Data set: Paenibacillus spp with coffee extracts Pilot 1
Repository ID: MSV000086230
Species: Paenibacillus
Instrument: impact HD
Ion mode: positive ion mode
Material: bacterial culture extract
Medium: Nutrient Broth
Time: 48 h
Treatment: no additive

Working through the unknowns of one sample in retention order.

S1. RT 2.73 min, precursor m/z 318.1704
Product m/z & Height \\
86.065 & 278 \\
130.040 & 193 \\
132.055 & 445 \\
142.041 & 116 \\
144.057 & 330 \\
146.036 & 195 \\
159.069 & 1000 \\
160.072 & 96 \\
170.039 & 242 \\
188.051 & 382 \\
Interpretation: Fragments with one fitting formula: 132.055 C7H6N3+, 130.040 C7H4N3+. Formula: undetermined. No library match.

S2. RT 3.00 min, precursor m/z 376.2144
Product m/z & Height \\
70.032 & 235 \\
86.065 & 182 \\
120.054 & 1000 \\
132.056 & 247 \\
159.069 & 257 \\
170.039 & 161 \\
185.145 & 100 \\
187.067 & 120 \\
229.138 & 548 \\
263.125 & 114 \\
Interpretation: Fragments with one fitting formula: 132.056 C7H6N3+. Formula: undetermined. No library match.

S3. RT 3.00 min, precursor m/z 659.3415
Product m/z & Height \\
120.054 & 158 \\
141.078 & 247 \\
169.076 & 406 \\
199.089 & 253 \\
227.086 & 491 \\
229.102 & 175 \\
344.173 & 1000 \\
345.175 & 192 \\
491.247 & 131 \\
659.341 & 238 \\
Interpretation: Ion formula probably C32H47N6O9+. This spectrum alone may not be enough to confirm it.
Ranked candidates for C32H46N6O9 [M+H]+: CC(N)C(=O)N1CCCC1C(=O)NC(Cc1ccccc1)C(=O)N1CCCC1C(=O)NC(CCC(=O)O)C(=O)NC(C(=O)O)C(C)C (in silico) 13% | none of these 87%
Peak formulas, by exact mass: 659.341 = C32H47N6O9+ (precursor) | 491.247 = C19H35N6O9+ | 344.173 = C17H22N5O3+ | 169.076 = C11H9N2+

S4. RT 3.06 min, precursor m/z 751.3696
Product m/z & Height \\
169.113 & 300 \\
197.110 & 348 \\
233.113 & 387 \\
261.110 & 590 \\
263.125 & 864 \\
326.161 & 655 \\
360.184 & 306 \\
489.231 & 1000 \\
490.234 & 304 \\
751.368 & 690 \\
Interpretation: Ion formula probably C38H51N6O10+. This spectrum alone may not be enough to confirm it.
Ranked candidates for C38H50N6O10 [M+H]+: CC(C)C(NC(=O)C1CCCN1C(=O)C(N)Cc1ccc(O)cc1)C(=O)NC(CCC(=O)O)C(=O)N1CCCC1C(=O)NC(Cc1ccccc1)C(=O)O 49% | none of these 51%
Peak formulas, by exact mass: 751.368 = C38H51N6O10+ (precursor) | 489.231 = C19H33N6O9+ | 263.125 = C11H15N6O2+ | 261.110 = C11H13N6O2+ | 233.113 = C9H17N2O5+

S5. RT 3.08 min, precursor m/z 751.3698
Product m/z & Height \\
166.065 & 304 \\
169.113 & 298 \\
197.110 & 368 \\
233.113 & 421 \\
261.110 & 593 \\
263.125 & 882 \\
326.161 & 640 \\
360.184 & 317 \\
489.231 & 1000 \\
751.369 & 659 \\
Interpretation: Ion formula probably C38H51N6O10+. This spectrum alone may not be enough to confirm it.
Ranked candidates for C38H50N6O10 [M+H]+: CC(C)C(NC(=O)C1CCCN1C(=O)C(N)Cc1ccc(O)cc1)C(=O)NC(CCC(=O)O)C(=O)N1CCCC1C(=O)NC(Cc1ccccc1)C(=O)O 42% | none of these 58%
Peak formulas, by exact mass: 751.369 = C38H51N6O10+ (precursor) | 489.231 = C19H33N6O9+ | 263.125 = C11H15N6O2+ | 261.110 = C11H13N6O2+ | 233.113 = C9H17N2O5+ | 166.065 = C12H8N+

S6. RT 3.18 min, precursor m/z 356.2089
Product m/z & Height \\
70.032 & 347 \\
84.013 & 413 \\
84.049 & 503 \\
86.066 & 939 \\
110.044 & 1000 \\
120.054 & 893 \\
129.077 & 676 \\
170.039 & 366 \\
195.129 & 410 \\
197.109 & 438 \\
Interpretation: Formula: undetermined. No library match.

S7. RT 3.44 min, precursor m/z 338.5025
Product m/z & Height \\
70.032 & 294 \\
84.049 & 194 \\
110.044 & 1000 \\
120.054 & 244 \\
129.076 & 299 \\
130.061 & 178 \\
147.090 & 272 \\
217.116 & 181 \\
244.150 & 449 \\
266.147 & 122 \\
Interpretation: Formula: undetermined. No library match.

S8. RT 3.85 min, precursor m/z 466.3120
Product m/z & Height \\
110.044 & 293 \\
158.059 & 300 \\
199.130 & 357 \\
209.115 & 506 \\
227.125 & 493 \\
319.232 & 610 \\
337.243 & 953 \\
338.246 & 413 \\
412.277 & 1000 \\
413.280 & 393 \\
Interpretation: Formula: undetermined. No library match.

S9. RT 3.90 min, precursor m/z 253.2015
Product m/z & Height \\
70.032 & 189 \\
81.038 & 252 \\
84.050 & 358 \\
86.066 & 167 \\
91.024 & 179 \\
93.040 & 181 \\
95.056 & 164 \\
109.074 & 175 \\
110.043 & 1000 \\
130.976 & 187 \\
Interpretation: Formula: undetermined. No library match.

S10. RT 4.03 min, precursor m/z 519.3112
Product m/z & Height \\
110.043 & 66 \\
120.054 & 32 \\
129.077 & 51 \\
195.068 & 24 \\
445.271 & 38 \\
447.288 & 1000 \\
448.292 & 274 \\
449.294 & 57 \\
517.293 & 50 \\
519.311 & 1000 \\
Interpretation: Ion formula probably C31H44NaO5+. A better scan would help confirm this.

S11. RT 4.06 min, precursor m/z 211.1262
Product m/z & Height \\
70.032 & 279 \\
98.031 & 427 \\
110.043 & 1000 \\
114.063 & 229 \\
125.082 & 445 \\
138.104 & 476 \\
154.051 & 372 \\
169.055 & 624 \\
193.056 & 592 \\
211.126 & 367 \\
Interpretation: Formula: undetermined. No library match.

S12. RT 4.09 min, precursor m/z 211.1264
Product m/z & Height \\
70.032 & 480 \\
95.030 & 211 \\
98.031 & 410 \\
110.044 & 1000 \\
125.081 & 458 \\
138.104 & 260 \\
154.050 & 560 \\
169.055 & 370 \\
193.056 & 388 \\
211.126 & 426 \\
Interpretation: Formula: undetermined. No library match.

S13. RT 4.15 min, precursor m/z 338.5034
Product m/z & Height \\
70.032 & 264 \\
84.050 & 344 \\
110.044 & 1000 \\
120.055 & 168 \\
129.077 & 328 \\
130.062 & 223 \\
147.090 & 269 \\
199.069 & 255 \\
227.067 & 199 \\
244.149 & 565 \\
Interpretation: Formula: undetermined. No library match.

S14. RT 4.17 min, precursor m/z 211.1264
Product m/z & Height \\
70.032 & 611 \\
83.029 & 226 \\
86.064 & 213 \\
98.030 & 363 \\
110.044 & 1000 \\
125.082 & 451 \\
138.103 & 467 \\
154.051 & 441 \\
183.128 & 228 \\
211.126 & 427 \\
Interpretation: Formula: undetermined. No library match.

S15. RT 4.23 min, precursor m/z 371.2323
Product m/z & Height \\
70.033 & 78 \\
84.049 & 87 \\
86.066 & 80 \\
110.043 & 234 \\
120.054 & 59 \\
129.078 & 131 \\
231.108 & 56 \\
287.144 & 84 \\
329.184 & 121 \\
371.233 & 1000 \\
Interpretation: Mass differences fit C3H6 to 329.184. Formula: undetermined. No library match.

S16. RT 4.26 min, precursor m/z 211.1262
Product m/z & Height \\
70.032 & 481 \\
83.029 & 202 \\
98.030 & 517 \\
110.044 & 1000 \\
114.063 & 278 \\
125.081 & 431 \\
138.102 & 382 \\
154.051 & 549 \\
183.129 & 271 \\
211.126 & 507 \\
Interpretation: Formula: undetermined. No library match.

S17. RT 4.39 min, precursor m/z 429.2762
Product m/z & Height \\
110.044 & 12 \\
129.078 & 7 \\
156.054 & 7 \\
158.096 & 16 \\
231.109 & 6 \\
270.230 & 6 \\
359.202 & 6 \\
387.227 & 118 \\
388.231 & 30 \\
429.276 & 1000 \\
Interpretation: Ion formula probably C25H37N2O4+.
Peak formulas, by exact mass: 429.276 = C25H37N2O4+ (precursor) | 387.227 = C22H31N2O4+ (C3H6 lost) | 158.096 = C11H12N+ | 110.044 = C2H8NO4+

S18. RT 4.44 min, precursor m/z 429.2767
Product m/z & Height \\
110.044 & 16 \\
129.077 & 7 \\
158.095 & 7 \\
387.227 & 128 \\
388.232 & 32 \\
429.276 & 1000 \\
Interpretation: Ion formula probably C25H37N2O4+.
Peak formulas, by exact mass: 429.276 = C25H37N2O4+ (precursor) | 387.227 = C22H31N2O4+ (C3H6 lost)

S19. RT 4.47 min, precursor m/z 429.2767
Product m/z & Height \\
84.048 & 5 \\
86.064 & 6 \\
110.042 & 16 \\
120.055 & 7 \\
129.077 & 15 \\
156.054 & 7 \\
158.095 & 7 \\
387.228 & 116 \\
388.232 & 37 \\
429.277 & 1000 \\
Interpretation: Ion formula probably C25H37N2O4+.
Peak formulas, by exact mass: 429.277 = C25H37N2O4+ (precursor) | 387.228 = C22H31N2O4+ (C3H6 lost)

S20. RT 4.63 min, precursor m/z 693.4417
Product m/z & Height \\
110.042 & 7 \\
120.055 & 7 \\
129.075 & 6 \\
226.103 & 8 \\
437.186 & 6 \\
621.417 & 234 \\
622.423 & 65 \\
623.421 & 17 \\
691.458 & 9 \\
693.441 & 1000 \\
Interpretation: Likely CCCCCCCCCCOCCOCCOCCOCCOCCOCCOCCOCCOCCOCCOCCC(=O)O or a close isomer (C33H66O13, [M+Na]+).
Peak formulas, by exact mass: 693.441 = C33H66NaO13+ (precursor) | 621.417 = C30H62NaO11+ (C3H4O2 lost)

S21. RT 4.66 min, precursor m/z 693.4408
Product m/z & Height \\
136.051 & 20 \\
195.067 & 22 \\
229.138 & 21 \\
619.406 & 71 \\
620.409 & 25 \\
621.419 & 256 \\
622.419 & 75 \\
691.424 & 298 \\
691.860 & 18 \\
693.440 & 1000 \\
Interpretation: Ion formula probably C33H66NaO13+.

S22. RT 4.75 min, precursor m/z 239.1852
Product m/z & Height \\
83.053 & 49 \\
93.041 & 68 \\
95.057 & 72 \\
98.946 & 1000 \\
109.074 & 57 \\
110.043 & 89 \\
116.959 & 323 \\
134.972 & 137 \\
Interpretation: Reads as inorganic or metal-containing ion.

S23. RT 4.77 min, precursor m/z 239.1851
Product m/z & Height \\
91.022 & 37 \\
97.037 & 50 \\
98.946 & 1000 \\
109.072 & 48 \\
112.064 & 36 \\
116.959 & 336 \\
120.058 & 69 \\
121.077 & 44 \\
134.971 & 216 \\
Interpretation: Reads as inorganic or metal-containing ion.

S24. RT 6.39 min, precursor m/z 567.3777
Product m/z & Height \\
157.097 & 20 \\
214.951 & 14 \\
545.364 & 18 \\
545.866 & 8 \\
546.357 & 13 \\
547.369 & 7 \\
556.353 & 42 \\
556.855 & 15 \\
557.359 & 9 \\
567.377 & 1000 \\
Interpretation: Mass differences fit HF to 547.369. Fragments with one fitting formula: 157.097 C7H13N2O2+. Formula: undetermined. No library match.

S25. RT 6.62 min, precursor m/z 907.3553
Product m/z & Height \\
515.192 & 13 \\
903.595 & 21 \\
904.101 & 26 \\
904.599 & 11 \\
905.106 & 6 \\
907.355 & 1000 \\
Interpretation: Ion formula probably C42H60NaO20+. A better scan would help confirm this.

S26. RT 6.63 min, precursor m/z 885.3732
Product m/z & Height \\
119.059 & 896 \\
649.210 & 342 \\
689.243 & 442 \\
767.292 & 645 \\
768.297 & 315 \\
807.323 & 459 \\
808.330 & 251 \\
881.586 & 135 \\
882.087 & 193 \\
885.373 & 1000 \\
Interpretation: Ion formula probably C42H61O20+. Another ion of the same compound would help confirm this.

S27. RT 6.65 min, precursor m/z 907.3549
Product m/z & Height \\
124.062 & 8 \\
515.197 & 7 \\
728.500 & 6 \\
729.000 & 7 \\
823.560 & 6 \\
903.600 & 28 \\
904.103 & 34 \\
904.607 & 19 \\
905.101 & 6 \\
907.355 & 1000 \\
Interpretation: Ion formula probably C42H60NaO20+. A better scan would help confirm this.

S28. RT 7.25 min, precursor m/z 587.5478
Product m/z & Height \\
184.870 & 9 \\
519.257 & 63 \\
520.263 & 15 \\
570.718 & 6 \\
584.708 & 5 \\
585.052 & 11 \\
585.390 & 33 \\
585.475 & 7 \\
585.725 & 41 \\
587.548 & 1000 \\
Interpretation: Reads as inorganic or metal-containing ion. A better scan would help confirm this.

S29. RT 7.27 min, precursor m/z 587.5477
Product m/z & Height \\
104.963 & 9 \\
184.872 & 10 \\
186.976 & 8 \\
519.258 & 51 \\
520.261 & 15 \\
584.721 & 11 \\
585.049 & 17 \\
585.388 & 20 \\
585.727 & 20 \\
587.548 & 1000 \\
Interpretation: Reads as inorganic or metal-containing ion. A better scan would help confirm this.

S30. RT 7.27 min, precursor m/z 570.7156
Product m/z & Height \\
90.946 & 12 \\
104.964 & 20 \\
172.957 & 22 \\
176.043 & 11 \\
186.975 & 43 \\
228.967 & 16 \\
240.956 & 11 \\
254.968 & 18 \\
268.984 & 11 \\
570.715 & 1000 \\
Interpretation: Reads as inorganic or metal-containing ion.

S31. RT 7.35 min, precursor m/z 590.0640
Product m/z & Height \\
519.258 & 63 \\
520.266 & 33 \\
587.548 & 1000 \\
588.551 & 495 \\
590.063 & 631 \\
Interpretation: Reads as inorganic or metal-containing ion. A better scan would help confirm this.

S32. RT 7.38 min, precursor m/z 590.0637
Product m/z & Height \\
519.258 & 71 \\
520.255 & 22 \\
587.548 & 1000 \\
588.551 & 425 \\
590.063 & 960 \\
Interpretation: Reads as inorganic or metal-containing ion.

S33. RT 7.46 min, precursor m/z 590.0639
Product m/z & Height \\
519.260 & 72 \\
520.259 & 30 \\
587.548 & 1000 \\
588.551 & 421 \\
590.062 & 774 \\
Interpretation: Reads as inorganic or metal-containing ion.

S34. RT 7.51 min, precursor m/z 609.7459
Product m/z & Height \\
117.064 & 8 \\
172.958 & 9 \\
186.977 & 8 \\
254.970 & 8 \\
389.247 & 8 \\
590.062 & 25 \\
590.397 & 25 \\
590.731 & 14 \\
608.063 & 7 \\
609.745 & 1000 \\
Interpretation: Reads as inorganic or metal-containing ion. A better scan would help confirm this.
